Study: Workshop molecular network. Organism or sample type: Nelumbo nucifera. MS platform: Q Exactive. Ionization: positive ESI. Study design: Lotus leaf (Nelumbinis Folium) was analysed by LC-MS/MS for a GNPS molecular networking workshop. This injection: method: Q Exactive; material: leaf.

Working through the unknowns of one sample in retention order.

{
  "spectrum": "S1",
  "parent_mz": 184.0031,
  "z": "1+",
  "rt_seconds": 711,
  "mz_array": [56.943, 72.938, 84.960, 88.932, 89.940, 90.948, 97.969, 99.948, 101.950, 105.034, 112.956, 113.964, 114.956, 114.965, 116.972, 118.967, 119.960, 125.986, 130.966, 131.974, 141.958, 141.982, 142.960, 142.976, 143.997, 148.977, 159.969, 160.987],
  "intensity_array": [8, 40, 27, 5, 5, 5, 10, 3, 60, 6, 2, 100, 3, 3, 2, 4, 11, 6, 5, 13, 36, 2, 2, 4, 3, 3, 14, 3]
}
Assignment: Likely inorganic or metal-containing ion.

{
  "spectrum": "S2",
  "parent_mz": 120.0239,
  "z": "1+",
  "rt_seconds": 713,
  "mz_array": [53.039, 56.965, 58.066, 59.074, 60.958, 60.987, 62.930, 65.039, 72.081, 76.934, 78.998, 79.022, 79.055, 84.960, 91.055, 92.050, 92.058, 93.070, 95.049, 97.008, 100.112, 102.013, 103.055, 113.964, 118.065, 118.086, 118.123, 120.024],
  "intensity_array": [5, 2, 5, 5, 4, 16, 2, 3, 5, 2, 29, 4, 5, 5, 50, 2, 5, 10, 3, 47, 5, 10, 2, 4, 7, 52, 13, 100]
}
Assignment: Mass differences fit H2O to 102.013.

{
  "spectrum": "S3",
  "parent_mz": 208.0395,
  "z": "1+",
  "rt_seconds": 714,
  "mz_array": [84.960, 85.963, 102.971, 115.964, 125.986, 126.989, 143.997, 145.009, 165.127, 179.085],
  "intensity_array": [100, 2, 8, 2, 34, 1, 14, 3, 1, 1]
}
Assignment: Likely inorganic or metal-containing ion.

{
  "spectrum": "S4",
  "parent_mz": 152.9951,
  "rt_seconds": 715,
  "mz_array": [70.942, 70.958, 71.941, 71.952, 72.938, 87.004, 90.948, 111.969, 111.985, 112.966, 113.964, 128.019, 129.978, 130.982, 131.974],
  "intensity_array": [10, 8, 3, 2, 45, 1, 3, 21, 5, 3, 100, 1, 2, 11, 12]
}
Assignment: Likely inorganic or metal-containing ion.

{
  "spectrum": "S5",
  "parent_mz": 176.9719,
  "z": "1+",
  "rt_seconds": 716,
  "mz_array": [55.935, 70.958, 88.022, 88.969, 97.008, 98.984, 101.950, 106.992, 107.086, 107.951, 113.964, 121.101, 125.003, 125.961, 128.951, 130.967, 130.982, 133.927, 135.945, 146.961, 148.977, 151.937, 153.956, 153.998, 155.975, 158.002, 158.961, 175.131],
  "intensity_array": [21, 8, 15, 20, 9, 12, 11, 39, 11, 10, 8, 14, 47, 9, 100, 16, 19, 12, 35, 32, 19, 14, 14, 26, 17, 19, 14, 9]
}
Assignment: Likely inorganic or metal-containing ion.

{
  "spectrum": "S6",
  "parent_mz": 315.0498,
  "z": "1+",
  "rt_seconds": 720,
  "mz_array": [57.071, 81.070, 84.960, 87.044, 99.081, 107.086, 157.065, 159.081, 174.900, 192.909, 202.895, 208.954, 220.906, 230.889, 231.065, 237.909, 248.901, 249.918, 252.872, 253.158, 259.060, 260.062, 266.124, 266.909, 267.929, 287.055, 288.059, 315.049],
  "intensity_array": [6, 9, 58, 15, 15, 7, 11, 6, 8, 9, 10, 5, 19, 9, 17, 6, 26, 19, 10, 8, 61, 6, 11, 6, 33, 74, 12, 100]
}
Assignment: Likely formula C16H10O7 ([M+H]+, ion C16H11O7+).

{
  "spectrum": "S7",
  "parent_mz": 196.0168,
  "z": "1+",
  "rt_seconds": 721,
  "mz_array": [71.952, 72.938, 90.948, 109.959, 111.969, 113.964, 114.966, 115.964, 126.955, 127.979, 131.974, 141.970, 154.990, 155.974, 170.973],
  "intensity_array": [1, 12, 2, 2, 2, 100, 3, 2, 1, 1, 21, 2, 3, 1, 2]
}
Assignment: Likely inorganic or metal-containing ion.

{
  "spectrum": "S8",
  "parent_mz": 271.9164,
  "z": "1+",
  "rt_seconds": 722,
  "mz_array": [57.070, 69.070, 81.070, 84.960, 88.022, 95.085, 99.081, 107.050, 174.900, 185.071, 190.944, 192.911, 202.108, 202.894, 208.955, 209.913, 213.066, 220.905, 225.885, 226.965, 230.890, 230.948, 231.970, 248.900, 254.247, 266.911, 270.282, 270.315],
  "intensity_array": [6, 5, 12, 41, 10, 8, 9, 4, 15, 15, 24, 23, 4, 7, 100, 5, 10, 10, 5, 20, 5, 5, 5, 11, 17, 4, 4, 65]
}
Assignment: Likely inorganic or metal-containing ion.

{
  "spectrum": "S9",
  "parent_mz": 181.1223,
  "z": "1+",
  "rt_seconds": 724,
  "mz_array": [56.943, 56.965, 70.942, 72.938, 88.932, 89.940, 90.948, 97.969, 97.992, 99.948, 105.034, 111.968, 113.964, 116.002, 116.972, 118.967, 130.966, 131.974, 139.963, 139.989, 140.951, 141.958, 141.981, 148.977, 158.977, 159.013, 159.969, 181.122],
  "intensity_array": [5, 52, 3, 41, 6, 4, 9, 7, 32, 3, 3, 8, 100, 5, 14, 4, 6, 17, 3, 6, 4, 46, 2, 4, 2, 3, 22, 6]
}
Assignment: Likely inorganic or metal-containing ion.

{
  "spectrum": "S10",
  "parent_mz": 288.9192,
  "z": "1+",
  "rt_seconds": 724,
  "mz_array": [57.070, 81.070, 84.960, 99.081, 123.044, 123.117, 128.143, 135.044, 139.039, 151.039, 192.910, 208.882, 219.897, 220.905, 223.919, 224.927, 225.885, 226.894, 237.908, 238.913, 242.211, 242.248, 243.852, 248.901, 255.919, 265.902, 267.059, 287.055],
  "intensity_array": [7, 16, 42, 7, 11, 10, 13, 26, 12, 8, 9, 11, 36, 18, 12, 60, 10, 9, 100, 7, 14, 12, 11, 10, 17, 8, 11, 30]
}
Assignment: Likely inorganic or metal-containing ion.

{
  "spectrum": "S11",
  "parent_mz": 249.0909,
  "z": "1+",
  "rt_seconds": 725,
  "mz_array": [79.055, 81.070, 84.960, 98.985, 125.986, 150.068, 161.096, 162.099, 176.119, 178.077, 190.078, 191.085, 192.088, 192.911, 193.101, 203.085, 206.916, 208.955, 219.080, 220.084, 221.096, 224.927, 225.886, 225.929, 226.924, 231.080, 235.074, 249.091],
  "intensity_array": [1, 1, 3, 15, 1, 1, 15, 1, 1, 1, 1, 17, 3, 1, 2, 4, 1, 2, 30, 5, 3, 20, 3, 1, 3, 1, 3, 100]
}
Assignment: Ion formula C17H13O2+; adduct and structure open.

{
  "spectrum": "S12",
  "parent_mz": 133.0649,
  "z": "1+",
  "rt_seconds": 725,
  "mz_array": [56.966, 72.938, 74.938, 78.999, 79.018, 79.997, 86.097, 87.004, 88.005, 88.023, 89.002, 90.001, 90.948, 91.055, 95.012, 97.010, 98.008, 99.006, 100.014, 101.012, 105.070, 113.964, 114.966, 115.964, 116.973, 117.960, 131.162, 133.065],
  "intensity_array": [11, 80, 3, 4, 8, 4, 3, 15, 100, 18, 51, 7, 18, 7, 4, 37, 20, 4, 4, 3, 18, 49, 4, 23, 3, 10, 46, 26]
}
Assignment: Best ion formula, uncertain: C9H9O+. The call may need more than this one scan. Much of the strong signal is not assigned to this ion.

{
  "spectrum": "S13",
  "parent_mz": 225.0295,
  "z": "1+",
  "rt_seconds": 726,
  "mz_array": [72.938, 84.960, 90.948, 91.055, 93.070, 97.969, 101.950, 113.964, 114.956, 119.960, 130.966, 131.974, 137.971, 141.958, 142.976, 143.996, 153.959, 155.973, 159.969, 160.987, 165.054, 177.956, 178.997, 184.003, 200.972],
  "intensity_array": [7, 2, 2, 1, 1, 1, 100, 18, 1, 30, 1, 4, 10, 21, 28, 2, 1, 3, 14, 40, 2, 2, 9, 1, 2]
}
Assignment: Likely inorganic or metal-containing ion.

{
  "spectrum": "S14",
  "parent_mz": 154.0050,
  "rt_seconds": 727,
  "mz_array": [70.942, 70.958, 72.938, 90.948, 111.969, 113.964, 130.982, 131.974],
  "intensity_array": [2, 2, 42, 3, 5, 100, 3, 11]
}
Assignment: Likely inorganic or metal-containing ion.

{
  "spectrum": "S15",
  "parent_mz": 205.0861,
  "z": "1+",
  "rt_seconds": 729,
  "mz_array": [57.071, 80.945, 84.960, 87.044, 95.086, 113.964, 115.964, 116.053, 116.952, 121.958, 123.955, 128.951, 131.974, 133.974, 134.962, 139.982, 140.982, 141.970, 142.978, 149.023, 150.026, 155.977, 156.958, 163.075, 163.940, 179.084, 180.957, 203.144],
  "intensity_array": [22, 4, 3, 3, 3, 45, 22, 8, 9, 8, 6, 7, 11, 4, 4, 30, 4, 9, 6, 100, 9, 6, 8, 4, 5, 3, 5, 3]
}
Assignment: Best ion formula, uncertain: C12H13O3+. This scan alone may not settle the call.
Candidates, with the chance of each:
- Monobutyl phthalate, CCCCOC(=O)c1ccccc1C(=O)O as [M+H-H2O]+, p=0.20
- 3-ethyl-2,3-dihydrofuro[2,3-h][1,4]benzodioxine, CCC1COc2c(ccc3occc23)O1 as [M+H]+, p=0.03
- none of these, p=0.77
Assigned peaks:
- 149.023 C8H5O3+ loss of C4H8
- 57.071 C4H9+ loss of C8H4O3

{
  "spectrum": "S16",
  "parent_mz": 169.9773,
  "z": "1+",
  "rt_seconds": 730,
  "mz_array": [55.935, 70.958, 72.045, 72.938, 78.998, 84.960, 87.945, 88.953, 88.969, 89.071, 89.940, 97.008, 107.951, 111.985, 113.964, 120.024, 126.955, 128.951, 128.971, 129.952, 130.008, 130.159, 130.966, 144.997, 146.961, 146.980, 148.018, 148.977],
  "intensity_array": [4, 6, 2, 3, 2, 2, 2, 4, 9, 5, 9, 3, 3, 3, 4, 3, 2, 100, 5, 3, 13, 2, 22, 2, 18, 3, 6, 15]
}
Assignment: Likely inorganic or metal-containing ion.

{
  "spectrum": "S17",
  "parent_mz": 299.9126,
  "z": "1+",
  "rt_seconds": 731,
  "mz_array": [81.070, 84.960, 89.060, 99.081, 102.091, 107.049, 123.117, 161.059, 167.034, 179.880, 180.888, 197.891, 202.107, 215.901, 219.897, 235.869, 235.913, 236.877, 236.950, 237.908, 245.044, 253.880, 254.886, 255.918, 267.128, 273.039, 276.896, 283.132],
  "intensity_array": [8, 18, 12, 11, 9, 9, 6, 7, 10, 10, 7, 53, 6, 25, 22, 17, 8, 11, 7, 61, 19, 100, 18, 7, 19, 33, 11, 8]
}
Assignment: Likely inorganic or metal-containing ion.

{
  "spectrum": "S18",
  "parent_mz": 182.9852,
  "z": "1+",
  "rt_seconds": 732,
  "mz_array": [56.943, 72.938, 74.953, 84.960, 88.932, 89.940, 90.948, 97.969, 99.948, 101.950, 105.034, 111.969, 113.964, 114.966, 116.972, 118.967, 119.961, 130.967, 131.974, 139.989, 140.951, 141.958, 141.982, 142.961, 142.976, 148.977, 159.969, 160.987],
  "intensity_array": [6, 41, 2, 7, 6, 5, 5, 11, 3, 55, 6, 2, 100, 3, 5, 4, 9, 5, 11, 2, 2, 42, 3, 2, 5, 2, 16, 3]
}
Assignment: Likely inorganic or metal-containing ion.

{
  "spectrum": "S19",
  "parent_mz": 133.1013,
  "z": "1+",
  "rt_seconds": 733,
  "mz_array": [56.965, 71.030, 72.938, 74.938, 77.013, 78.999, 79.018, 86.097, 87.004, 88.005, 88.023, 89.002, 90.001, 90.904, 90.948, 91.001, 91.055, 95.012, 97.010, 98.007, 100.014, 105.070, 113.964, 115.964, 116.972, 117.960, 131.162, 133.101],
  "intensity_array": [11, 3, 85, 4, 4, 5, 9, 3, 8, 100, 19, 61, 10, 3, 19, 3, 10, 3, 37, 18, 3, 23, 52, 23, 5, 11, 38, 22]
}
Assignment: Best ion formula, uncertain: C10H13+. The call may need more than this one scan. Much of the strong signal is not assigned to this ion.
